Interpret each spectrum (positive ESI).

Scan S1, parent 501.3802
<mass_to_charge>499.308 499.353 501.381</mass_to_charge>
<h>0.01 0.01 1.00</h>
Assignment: Ion formula probably C26H54NaO7+. Another ion of the same compound would help confirm this. Retention time: 8.1 min.

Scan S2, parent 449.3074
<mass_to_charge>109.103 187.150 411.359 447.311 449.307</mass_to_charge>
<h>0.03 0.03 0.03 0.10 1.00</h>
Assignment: Ion formula probably C28H42NaO3+. Another ion of the same compound would help confirm this. Retention time: 8.0 min.

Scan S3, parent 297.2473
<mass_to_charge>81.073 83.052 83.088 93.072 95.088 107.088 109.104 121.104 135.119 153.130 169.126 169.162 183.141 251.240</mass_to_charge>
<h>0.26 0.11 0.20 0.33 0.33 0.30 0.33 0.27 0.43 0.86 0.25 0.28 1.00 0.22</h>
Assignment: Mass differences fit CH2O2 to 251.240. Low-mass fragments fit 107.088 C8H11+. No confident formula. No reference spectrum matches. Retention time: 7.1 min.

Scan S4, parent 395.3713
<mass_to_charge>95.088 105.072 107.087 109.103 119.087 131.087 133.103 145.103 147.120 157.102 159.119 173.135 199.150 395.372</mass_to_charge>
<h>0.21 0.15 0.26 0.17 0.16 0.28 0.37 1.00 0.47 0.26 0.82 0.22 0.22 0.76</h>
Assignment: Ion C29H47+, likely [M+H-2H2O]+ of C29H50O2; structure open. Class: Steroids and steroid derivatives. Estimated probability 0.89. Retention time: 7.7 min.
Peaks:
  395.372: precursor
  199.150: C15H19+
  159.119: C12H15+
  157.102: C12H13+
  145.103: C11H13+
  133.103: C10H13+
  131.087: C10H11+
  119.087: C9H11+
  109.103: C8H13+
  107.087: C8H11+
  105.072: C8H9+

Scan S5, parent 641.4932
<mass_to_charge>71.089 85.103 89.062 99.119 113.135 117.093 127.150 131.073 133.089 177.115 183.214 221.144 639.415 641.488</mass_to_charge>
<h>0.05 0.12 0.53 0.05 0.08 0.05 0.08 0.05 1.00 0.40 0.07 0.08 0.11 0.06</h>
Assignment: Low-mass fragments fit 127.150 C9H19+, 117.093 C6H13O2+, 113.135 C8H17+, 99.119 C7H15+. No confident formula. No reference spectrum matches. Retention time: 7.3 min.

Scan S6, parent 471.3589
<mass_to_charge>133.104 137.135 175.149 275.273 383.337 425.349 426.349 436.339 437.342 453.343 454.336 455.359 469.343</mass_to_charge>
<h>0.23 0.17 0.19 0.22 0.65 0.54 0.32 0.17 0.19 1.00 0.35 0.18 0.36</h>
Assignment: Ion formula probably C29H47N2O3+. This scan alone may not settle the call. Retention time: 7.9 min.

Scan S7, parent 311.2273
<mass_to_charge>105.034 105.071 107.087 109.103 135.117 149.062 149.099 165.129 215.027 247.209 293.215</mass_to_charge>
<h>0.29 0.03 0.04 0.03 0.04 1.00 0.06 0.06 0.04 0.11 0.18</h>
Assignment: Mass differences fit H2O to 293.215, CH2O2 + H2O to 247.209. No confident formula. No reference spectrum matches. Retention time: 6.2 min.

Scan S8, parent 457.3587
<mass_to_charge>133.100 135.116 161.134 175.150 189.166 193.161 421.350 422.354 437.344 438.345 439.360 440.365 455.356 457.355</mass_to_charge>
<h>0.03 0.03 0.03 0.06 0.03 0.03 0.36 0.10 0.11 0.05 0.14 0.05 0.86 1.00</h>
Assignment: Ion formula probably C30H47O3+. The selected precursor is its M+2 isotope peak. Estimated probability 0.70. Retention time: 8.0 min.

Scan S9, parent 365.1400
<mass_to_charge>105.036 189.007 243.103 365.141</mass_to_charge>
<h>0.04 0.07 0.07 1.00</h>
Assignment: Ion formula probably C20H22NaO5+. This scan alone may not settle the call. Retention time: 7.7 min.

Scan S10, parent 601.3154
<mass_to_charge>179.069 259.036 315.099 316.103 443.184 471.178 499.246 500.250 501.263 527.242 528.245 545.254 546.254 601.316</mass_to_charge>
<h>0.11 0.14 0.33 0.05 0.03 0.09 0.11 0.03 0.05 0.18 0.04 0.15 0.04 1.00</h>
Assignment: Ion C28H51NaO10P+, likely [M+Na]+ of C28H51O10P; structure open. This scan alone may not settle the call. Estimated probability 0.78. Retention time: 8.2 min.
Peaks:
  601.316: precursor
  545.254: C24H43NaO10P+
  527.242: C24H41NaO9P+
  471.178: C20H33NaO9P+
  443.184: C19H33NaO8P+

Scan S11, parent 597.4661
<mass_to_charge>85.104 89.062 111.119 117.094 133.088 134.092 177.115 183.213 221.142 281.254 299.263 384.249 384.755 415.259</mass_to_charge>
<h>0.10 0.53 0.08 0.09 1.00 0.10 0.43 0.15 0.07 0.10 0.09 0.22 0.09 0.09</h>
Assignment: Low-mass fragments fit 111.119 C8H15+. No confident formula. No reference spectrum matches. Retention time: 7.5 min.

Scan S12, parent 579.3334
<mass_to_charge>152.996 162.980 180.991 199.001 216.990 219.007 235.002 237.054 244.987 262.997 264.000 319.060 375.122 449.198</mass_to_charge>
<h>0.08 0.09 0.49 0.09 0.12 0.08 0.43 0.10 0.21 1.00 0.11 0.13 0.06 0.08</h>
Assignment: Ion C28H52O10P+, likely [M+H]+ of C28H51O10P; structure open. This scan alone may not settle the call. Estimated probability 0.78. Retention time: 8.2 min.
Ranked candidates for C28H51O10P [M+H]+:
  0.13 CCCCOC(=O)CC(C(=O)OCCCC)P(=O)(OCCCC)C(CC(=O)OCCCC)C(=O)OCCCC (in silico)
  0.87 not listed
Peaks:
  449.198: C20H34O9P+
  244.987: C8H6O7P+
  216.990: C7H6O6P+
  180.991: C4H6O6P+
  162.980: C4H4O5P+
  152.996: C3H6O5P+

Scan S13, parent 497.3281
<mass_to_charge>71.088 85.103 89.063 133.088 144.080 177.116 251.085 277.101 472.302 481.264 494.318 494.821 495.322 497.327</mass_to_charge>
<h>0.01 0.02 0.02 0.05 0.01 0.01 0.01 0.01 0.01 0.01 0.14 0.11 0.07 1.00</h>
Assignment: Low-mass fragments fit 85.103 C6H13+. No confident formula. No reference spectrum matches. Retention time: 7.2 min.

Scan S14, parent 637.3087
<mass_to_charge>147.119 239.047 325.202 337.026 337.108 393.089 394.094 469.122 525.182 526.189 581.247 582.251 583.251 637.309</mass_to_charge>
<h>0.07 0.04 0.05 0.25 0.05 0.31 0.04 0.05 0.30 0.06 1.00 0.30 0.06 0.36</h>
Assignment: Mass differences fit C4H8 to 581.247. Formula candidates: C29H49O15+ (87% of fragment height). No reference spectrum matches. Retention time: 8.3 min.

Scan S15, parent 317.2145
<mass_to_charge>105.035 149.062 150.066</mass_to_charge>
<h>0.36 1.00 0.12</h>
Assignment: Formula candidates: C17H33O3S+ (89% of fragment height). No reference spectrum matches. Retention time: 6.9 min.

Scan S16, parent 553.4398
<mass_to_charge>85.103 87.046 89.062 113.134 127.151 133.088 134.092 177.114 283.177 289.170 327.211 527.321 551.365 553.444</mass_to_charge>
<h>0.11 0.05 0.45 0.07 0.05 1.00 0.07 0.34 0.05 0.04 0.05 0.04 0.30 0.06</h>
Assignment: Ion formula probably C28H61N2O8+. Another ion of the same compound would help confirm this. Estimated probability 0.85. Retention time: 7.3 min.
Peaks:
  553.444: precursor
  327.211: C13H31N2O7+
  283.177: C12H27O7+
  113.134: C8H17+
  87.046: C4H7O2+

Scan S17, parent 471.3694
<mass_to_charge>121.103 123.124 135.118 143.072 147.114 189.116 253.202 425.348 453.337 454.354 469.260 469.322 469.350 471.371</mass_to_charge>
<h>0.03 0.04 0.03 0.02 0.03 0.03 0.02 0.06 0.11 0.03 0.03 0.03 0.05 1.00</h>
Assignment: Low-mass fragments fit 135.118 C10H15+, 121.103 C9H13+. No confident formula. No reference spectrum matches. Retention time: 7.9 min.

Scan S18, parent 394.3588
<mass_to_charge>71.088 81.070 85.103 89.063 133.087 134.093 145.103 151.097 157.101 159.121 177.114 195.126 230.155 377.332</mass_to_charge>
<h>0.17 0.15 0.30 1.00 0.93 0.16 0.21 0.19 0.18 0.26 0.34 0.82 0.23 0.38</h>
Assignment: Mass differences fit NH3 to 377.332. Low-mass fragments fit 85.103 C6H13+. No confident formula. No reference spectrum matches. Retention time: 7.5 min.

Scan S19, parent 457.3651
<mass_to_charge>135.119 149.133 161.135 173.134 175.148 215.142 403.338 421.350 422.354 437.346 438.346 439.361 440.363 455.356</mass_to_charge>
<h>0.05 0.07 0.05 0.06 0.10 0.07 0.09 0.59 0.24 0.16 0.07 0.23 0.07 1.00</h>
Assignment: Ion formula probably C30H47O3+. The selected precursor is its M+2 isotope peak. Estimated probability 0.66. Retention time: 8.0 min.

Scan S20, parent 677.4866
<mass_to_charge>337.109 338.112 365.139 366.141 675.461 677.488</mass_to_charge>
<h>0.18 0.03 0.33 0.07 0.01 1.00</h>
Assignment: Ion formula probably C34H70NaO11+. Another ion of the same compound would help confirm this. Retention time: 7.8 min.

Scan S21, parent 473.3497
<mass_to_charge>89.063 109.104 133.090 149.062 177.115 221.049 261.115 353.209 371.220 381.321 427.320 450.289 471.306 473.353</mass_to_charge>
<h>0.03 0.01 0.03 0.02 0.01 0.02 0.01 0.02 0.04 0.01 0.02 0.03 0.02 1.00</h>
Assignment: Ion formula probably C26H49O7+. This scan alone may not settle the call. Retention time: 7.2 min.

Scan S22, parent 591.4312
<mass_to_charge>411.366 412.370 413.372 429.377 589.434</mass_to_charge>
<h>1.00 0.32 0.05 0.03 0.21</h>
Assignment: Ion C35H59O7+, likely [M+H]+ of C35H58O7; structure open. This scan alone may not settle the call. Estimated probability 0.84. Retention time: 8.0 min.
Ranked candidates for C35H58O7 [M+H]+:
  0.38 CCC(CCC(C)C1CCC2C3C(=O)C=C4CC(OC5OC(CO)C(O)C(O)C5O)CCC4(C)C3CCC12C)C(C)C
  0.62 not listed
Peaks:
  411.366: C29H47O+

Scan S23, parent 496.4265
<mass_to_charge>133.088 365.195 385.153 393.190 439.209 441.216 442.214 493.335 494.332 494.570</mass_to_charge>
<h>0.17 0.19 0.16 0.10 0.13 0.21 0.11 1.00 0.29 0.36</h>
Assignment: Ion formula probably C26H58NO7+. This scan alone may not settle the call. Much of the strong signal is not assigned to this ion. Retention time: 8.1 min.

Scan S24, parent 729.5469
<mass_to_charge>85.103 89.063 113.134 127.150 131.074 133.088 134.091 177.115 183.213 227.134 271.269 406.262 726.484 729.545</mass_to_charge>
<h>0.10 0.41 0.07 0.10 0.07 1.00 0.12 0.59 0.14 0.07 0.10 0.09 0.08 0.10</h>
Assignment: Low-mass fragments fit 113.134 C8H17+. No confident formula. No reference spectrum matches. Retention time: 7.4 min.

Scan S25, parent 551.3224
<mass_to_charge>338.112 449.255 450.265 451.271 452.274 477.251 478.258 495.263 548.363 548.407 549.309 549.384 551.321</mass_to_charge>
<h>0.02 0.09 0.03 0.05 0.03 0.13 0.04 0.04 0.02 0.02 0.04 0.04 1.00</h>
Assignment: Mass differences fit C4H8 to 495.263. Formula candidates: C30H47O9+ (75% of fragment height). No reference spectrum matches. Retention time: 8.4 min.

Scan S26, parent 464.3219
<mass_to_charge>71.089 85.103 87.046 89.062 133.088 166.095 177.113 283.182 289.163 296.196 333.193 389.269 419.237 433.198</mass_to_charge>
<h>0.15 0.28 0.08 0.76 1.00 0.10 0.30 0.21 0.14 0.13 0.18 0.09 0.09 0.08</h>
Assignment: Low-mass fragments fit 89.062 C4H9O2+, 87.046 C4H7O2+. No confident formula. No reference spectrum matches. Retention time: 7.3 min.

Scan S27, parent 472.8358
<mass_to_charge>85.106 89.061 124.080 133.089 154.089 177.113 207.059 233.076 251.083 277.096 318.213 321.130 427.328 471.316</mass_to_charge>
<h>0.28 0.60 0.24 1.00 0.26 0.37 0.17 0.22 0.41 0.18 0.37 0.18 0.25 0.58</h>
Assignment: Low-mass fragments fit 89.061 C4H9O2+. No confident formula. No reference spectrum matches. Retention time: 7.2 min.

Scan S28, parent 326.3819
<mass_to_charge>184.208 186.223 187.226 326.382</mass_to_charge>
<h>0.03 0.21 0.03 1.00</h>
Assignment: Tentatively Didecyl-dimethylammonium, CCCCCCCCCC[N+](C)(C)CCCCCCCCCC or a related isomer (C22H48N, [M]+). Class: Organonitrogen compounds. This scan alone may not settle the call. Estimated probability 0.70. Retention time: 7.7 min.
Ranked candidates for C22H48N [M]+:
  0.70 Didecyl-dimethylammonium, CCCCCCCCCC[N+](C)(C)CCCCCCCCCC
  0.03 dimethyl-bis(8-methylnonyl)azanium, CC(C)CCCCCCC[N+](C)(C)CCCCCCCC(C)C
  0.27 not listed
Peaks:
  326.382: precursor
  186.223: C12H28N+
  184.208: C12H26N+

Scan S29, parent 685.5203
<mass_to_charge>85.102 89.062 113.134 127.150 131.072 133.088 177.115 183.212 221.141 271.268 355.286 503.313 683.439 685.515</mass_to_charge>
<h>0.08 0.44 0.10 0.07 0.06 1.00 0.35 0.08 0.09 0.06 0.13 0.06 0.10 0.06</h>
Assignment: Low-mass fragments fit 113.134 C8H17+, 85.102 C6H13+. No confident formula. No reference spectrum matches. Retention time: 7.3 min.

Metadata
Source: Homo sapiens
MS platform: maXis
Preparation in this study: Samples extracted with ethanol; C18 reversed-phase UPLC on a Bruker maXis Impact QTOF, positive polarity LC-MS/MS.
Clinical group: healthy late preterm infant
Method: C18 RP-UPLC maXis Impact positive mode
Material: skin swab
Keywords: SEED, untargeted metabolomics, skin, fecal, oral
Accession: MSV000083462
